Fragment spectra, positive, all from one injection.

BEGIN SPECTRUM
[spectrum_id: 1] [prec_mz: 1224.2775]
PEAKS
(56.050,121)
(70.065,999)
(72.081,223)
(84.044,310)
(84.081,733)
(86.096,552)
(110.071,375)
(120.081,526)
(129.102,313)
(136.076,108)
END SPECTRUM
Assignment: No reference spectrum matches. No formula scored well. Low-mass fragments fit 136.076 C8H10NO+, 129.102 C6H13N2O+, 110.071 C5H8N3+, 86.096 C5H12N+, 84.081 C5H10N+, 84.044 C4H6NO+, 72.081 C4H10N+, 70.065 C4H8N+, 56.050 C3H6N+. Possible markers: 110.071 (histidine immonium), 86.096 (leucine or isoleucine immonium), 84.081 (lysine or pipecolate immonium). Retention time: 5.0 min.

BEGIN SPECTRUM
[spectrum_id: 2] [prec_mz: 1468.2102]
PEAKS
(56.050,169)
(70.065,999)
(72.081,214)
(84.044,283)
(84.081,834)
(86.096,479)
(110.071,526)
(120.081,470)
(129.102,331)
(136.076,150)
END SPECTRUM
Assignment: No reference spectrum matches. No formula scored well. Low-mass fragments fit 136.076 C8H10NO+, 129.102 C6H13N2O+, 110.071 C5H8N3+, 86.096 C5H12N+, 84.081 C5H10N+, 84.044 C4H6NO+, 72.081 C4H10N+, 70.065 C4H8N+, 56.050 C3H6N+. Possible markers: 110.071 (histidine immonium), 86.096 (leucine or isoleucine immonium), 84.081 (lysine or pipecolate immonium). Retention time: 5.0 min.

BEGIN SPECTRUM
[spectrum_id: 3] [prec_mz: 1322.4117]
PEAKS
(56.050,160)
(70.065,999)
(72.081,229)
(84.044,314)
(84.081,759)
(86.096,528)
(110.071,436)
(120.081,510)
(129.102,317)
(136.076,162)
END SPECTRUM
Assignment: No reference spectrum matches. No formula scored well. Low-mass fragments fit 136.076 C8H10NO+, 129.102 C6H13N2O+, 110.071 C5H8N3+, 86.096 C5H12N+, 84.081 C5H10N+, 84.044 C4H6NO+, 72.081 C4H10N+, 70.065 C4H8N+, 56.050 C3H6N+. Possible markers: 136.076 (tyrosine immonium), 110.071 (histidine immonium), 86.096 (leucine or isoleucine immonium). Retention time: 5.0 min.

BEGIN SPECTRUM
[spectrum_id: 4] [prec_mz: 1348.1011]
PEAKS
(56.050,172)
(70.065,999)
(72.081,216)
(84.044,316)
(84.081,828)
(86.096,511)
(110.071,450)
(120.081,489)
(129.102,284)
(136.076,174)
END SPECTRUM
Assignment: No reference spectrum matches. No formula scored well. Low-mass fragments fit 136.076 C8H10NO+, 129.102 C6H13N2O+, 110.071 C5H8N3+, 86.096 C5H12N+, 84.081 C5H10N+, 84.044 C4H6NO+, 72.081 C4H10N+, 70.065 C4H8N+, 56.050 C3H6N+. Possible markers: 136.076 (tyrosine immonium), 110.071 (histidine immonium), 86.096 (leucine or isoleucine immonium). Retention time: 5.0 min.

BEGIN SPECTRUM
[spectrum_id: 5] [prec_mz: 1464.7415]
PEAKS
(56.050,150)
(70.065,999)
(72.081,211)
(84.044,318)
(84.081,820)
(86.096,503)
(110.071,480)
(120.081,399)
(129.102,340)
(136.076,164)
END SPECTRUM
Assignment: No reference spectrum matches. No formula scored well. Low-mass fragments fit 136.076 C8H10NO+, 129.102 C6H13N2O+, 110.071 C5H8N3+, 86.096 C5H12N+, 84.081 C5H10N+, 84.044 C4H6NO+, 72.081 C4H10N+, 70.065 C4H8N+, 56.050 C3H6N+. Possible markers: 136.076 (tyrosine immonium), 110.071 (histidine immonium), 86.096 (leucine or isoleucine immonium). Retention time: 5.0 min.

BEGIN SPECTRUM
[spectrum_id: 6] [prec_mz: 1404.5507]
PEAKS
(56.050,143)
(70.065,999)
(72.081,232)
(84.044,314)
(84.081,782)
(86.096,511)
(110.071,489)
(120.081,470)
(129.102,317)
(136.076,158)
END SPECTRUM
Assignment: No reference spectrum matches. No formula scored well. Low-mass fragments fit 136.076 C8H10NO+, 129.102 C6H13N2O+, 110.071 C5H8N3+, 86.096 C5H12N+, 84.081 C5H10N+, 84.044 C4H6NO+, 72.081 C4H10N+, 70.065 C4H8N+, 56.050 C3H6N+. Possible markers: 136.076 (tyrosine immonium), 110.071 (histidine immonium), 86.096 (leucine or isoleucine immonium). Retention time: 5.0 min.

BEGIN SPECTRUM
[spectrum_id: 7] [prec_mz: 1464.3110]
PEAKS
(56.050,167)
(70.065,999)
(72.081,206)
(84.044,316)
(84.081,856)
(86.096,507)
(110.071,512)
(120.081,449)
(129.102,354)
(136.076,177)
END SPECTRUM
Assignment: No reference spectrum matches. No formula scored well. Low-mass fragments fit 136.076 C8H10NO+, 129.102 C6H13N2O+, 110.071 C5H8N3+, 86.096 C5H12N+, 84.081 C5H10N+, 84.044 C4H6NO+, 72.081 C4H10N+, 70.065 C4H8N+, 56.050 C3H6N+. Possible markers: 136.076 (tyrosine immonium), 110.071 (histidine immonium), 86.096 (leucine or isoleucine immonium). Retention time: 5.0 min.

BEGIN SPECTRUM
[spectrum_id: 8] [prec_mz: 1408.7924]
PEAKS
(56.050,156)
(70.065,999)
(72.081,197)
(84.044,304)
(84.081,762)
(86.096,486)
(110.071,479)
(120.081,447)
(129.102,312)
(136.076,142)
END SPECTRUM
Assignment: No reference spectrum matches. No formula scored well. Low-mass fragments fit 136.076 C8H10NO+, 129.102 C6H13N2O+, 110.071 C5H8N3+, 86.096 C5H12N+, 84.081 C5H10N+, 84.044 C4H6NO+, 72.081 C4H10N+, 70.065 C4H8N+, 56.050 C3H6N+. Possible markers: 110.071 (histidine immonium), 86.096 (leucine or isoleucine immonium), 84.081 (lysine or pipecolate immonium). Retention time: 5.0 min.

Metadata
Source: Mus musculus
Instrument: Q Exactive
Material: blood serum
Extract: 70% methanol
Genotype: wild type
Data set: BAAT knockout mouse metabolome
Accession: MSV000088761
